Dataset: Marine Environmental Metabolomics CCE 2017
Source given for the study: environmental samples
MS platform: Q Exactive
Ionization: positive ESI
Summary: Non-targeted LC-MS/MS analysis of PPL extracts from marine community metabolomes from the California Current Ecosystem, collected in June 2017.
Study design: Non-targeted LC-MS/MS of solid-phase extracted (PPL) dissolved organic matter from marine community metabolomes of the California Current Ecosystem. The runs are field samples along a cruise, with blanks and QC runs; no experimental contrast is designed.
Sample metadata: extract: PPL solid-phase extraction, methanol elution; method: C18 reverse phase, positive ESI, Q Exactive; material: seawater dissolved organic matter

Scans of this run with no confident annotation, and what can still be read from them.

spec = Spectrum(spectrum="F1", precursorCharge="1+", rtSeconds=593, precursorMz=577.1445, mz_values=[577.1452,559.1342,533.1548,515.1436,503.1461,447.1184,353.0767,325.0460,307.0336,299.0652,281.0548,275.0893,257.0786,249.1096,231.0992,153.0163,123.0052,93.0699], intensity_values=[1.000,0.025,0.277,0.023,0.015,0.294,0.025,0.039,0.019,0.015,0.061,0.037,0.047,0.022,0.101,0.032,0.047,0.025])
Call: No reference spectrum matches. Candidate ion formulas, none certain: C26H31ClNaO11+ (score 0.35, explains 100%). Precursor loses CO2 to 533.1548. By mass alone: 93.0699 C7H9+.

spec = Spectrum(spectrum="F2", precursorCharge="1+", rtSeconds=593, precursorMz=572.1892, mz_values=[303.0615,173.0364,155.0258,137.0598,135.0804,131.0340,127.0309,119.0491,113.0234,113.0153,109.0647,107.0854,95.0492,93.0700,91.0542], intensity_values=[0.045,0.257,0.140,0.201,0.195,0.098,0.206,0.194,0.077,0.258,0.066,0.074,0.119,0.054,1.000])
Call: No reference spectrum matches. Candidate ion formulas, none certain: C25H35NO12P+ (score 0.29, explains 95%). By mass alone: 135.0804 C9H11O+, 131.0340 C5H7O4+, 113.0234 C5H5O3+, 109.0647 C7H9O+, 107.0854 C8H11+, 95.0492 C6H7O+, 93.0700 C7H9+, 91.0542 C7H7+. Often a marker: 91.0542 (benzyl or tropylium); isomers are possible.

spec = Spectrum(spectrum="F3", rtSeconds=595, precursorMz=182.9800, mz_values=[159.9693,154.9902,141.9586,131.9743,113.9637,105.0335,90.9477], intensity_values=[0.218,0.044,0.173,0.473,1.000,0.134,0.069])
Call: Reads as inorganic or metal-containing ion.

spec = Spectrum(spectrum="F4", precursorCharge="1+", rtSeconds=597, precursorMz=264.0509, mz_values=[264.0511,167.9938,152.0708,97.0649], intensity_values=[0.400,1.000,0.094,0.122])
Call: C13H14NOS2+; most likely C13H13NOS2 as [M+H]+. No structure assigned. Likely class: Benzothiazoles.
Ranked candidates for C13H13NOS2 [M+H]+: 2-(1,3-benzothiazol-2-ylsulfanyl)cyclohexan-1-one, O=C1CCCCC1Sc1nc2ccccc2s1, p=45%; 2-(1,3-benzothiazol-2-ylsulfanyl)-2-methylcyclopentan-1-one, CC1(Sc2nc3ccccc3s2)CCCC1=O, p=6%; not listed, p=49%
Peak formulas, by exact mass: 97.0649 C6H9O+; 167.9938 C7H6NS2+; 264.0511 C13H14NOS2+ (precursor)

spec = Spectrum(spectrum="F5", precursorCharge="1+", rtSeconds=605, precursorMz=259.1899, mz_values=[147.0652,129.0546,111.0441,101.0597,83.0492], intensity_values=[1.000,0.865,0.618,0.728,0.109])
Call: Likely Mono(2-ethylhexyl) adipate, CCCCC(CC)COC(=O)CCCCC(=O)O or a close isomer (C14H26O4, [M+H]+). Likely class: Fatty Acyls.
Ranked candidates for C14H26O4 [M+H]+: Mono(2-ethylhexyl) adipate, CCCCC(CC)COC(=O)CCCCC(=O)O, p=40%; Diisobutyl adipate, CC(C)COC(=O)CCCCC(=O)OCC(C)C, p=4%; not listed, p=56%
Peak formulas, by exact mass: 83.0492 C5H7O+; 101.0597 C5H9O2+; 111.0441 C6H7O2+; 129.0546 C6H9O3+; 147.0652 C6H11O4+

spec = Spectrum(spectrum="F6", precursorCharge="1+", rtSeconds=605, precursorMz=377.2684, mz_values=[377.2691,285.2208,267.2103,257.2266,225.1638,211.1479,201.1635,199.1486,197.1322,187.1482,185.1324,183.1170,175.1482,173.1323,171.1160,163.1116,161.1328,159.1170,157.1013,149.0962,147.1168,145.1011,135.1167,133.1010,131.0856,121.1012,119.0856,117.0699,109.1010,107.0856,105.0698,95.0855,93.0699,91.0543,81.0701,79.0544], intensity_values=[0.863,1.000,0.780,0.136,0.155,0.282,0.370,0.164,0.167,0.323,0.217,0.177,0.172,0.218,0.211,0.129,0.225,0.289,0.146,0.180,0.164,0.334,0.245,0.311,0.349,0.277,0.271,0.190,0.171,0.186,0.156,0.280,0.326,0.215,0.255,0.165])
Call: Probably MG 20:5, C23H36O4, as [M+H]+.
Peak formulas, by exact mass: 79.0544 C6H7+; 81.0701 C6H9+; 91.0543 C7H7+; 93.0699 C7H9+; 95.0855 C7H11+; 105.0698 C8H9+; 107.0856 C8H11+; 109.1010 C8H13+; 117.0699 C9H9+; 119.0856 C9H11+; 121.1012 C9H13+; 131.0856 C10H11+; 133.1010 C10H13+; 135.1167 C10H15+; 147.1168 C11H15+; 149.0962 C10H13O+; 157.1013 C12H13+; 159.1170 C12H15+; 161.1328 C12H17+; 163.1116 C11H15O+; 171.1160 C13H15+; 173.1323 C13H17+; 175.1482 C13H19+; 183.1170 C14H15+; 185.1324 C14H17+; 187.1482 C14H19+; 197.1322 C15H17+; 199.1486 C15H19+; 201.1635 C15H21+; 257.2266 C19H29+; 267.2103 C20H27+; 285.2208 C20H29O+; 377.2691 C23H37O4+ (precursor)

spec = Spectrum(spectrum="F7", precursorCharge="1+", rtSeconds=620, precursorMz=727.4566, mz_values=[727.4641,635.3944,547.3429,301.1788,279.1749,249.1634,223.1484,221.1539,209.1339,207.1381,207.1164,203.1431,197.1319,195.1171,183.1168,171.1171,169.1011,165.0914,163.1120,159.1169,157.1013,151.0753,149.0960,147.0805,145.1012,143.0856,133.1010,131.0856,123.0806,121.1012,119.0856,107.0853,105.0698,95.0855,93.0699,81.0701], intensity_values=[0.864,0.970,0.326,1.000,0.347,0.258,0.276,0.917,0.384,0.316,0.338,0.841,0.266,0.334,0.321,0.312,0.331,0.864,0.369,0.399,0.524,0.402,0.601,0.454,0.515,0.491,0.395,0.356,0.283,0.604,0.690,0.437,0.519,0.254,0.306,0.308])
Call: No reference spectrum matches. Candidate ion formulas, none certain: C46H63O7+ (score 0.66, explains 96%). The first would be C46H62O7 as [M+H]+. Assuming C46H63O7+: main product ions: 635.3944 C39H55O7+, 547.3429 C35H47O5+, 301.1788 C19H25O3+, 279.1749 C20H23O+, 249.1634 C19H21+, 223.1484 C17H19+, 221.1539 C14H21O2+, 207.1381 C13H19O2+, 207.1164 C16H15+, 203.1431 C14H19O+, 197.1319 C15H17+, 195.1171 C15H15+, 183.1168 C14H15+, 171.1171 C13H15+, 169.1011 C13H13+, 165.0914 C10H13O2+, 163.1120 C11H15O+, 159.1169 C12H15+, 157.1013 C12H13+, 151.0753 C9H11O2+, 149.0960 C10H13O+, 147.0805 C10H11O+, 143.0856 C11H11+, 133.1010 C10H13+, 131.0856 C10H11+, 123.0806 C8H11O+, 121.1012 C9H13+, 119.0856 C9H11+, 107.0853 C8H11+, 105.0698 C8H9+, 95.0855 C7H11+, 93.0699 C7H9+, 81.0701 C6H9+.

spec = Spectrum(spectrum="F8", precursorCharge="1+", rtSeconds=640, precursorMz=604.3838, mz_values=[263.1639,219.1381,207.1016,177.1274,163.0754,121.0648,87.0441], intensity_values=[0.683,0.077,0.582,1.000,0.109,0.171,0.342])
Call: [M+NH4]+ of C34H50O8, probably Cc1cc(CCC(=O)OCCOCCOCCOC(=O)CCc2cc(C)c(O)c(C(C)(C)C)c2)cc(C(C)(C)C)c1O. Likely class: Benzene and substituted derivatives.
Ranked candidates for C34H50O8 [M+NH4]+: Cc1cc(CCC(=O)OCCOCCOCCOC(=O)CCc2cc(C)c(O)c(C(C)(C)C)c2)cc(C(C)(C)C)c1O, p=85%; not listed, p=15%
Peak formulas, by exact mass: 87.0441 C4H7O2+; 121.0648 C8H9O+; 163.0754 C10H11O2+; 177.1274 C12H17O+; 207.1016 C12H15O3+; 219.1381 C14H19O2+; 263.1639 C16H23O3+

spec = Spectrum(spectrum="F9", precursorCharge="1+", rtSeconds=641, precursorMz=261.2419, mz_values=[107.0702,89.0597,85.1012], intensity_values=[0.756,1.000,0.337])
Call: Likely 2-(2-undecoxyethoxy)ethanol, CCCCCCCCCCCOCCOCCO or a close isomer (C15H32O3, [M+H]+). Likely class: Organooxygen compounds.
Ranked candidates for C15H32O3 [M+H]+: 2-(2-undecoxyethoxy)ethanol, CCCCCCCCCCCOCCOCCO, p=72%; not listed, p=28%
Peak formulas, by exact mass: 85.1012 C6H13+; 107.0702 C4H11O3+

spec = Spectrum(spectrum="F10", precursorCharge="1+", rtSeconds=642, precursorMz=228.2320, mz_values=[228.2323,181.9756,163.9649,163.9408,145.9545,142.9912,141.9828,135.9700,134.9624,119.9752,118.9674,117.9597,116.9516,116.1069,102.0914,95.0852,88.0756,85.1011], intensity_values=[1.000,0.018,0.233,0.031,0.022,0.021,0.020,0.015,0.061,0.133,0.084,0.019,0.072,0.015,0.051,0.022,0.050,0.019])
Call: Composition C14H30NO+; not identified further.

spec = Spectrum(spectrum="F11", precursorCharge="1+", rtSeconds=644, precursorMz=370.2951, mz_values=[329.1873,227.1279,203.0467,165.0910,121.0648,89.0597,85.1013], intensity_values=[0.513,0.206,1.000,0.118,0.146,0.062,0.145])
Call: C21H40NO4+; most likely C21H36O4 as [M+NH4]+. No structure assigned. Some main peaks are unassigned, so the spectrum may be mixed.

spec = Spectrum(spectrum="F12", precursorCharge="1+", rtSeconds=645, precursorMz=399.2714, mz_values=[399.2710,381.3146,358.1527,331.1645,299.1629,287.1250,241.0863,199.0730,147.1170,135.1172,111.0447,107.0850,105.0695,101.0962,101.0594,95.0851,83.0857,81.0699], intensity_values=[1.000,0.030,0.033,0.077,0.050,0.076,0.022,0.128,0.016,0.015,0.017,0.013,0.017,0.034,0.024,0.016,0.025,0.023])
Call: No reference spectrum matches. No formula scored well. By mass alone: 147.1170 C11H15+, 135.1172 C10H15+, 107.0850 C8H11+, 105.0695 C8H9+, 101.0962 C6H13O+, 101.0594 C5H9O2+, 95.0851 C7H11+, 83.0857 C6H11+, 81.0699 C6H9+.

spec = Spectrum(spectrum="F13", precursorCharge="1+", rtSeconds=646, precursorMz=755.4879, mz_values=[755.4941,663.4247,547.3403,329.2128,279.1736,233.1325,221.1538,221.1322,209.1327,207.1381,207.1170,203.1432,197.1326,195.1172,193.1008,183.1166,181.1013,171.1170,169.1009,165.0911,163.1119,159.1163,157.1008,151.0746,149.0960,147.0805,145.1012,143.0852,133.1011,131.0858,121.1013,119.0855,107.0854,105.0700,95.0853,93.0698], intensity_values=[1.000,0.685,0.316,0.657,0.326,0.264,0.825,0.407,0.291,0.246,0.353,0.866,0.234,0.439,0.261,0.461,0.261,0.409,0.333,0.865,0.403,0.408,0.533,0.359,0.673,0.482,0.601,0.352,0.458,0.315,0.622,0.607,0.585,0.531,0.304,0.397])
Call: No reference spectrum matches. Candidate ion formulas, none certain: C48H67O7+ (score 0.66, explains 95%). The first would be C48H66O7 as [M+H]+. Assuming C48H67O7+: peaks explained: 663.4247 C41H59O7+, 547.3403 C35H47O5+, 279.1736 C20H23O+, 233.1325 C18H17+, 221.1538 C14H21O2+, 221.1322 C17H17+, 209.1327 C16H17+, 207.1381 C13H19O2+, 207.1170 C16H15+, 203.1432 C14H19O+, 197.1326 C15H17+, 195.1172 C15H15+, 193.1008 C15H13+, 183.1166 C14H15+, 181.1013 C14H13+, 171.1170 C13H15+, 169.1009 C13H13+, 165.0911 C10H13O2+, 163.1119 C11H15O+, 159.1163 C12H15+, 157.1008 C12H13+, 151.0746 C9H11O2+, 149.0960 C10H13O+, 147.0805 C10H11O+, 143.0852 C11H11+, 133.1011 C10H13+, 131.0858 C10H11+, 121.1013 C9H13+, 119.0855 C9H11+, 107.0854 C8H11+, 105.0700 C8H9+, 95.0853 C7H11+, 93.0698 C7H9+.

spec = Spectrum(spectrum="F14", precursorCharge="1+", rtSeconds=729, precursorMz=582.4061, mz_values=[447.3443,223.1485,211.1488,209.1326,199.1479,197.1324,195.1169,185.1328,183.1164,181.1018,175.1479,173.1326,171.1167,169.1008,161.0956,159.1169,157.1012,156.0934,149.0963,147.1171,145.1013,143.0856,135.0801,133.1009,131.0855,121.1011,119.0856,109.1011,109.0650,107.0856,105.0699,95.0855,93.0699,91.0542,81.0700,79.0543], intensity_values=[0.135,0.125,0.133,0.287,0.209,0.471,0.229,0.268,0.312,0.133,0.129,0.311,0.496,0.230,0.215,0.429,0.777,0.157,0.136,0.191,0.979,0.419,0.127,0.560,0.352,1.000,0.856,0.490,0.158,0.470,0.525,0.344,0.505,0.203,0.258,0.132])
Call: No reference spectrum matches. No formula scored well. By mass alone: 173.1326 C13H17+, 171.1167 C13H15+, 169.1008 C13H13+, 159.1169 C12H15+, 157.1012 C12H13+, 149.0963 C10H13O+, 147.1171 C11H15+, 143.0856 C11H11+, 133.1009 C10H13+, 131.0855 C10H11+, 121.1011 C9H13+, 119.0856 C9H11+, 109.1011 C8H13+, 109.0650 C7H9O+, 107.0856 C8H11+, 105.0699 C8H9+, 95.0855 C7H11+, 93.0699 C7H9+, 91.0542 C7H7+, 81.0700 C6H9+, 79.0543 C6H7+. Often a marker: 91.0542 (benzyl or tropylium); isomers are possible.

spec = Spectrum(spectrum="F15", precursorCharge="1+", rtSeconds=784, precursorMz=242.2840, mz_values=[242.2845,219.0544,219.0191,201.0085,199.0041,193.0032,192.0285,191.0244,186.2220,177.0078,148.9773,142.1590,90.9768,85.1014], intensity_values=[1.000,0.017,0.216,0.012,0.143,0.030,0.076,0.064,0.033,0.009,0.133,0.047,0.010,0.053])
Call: Composition C16H36N+; not identified further. This scan alone may not settle the call.
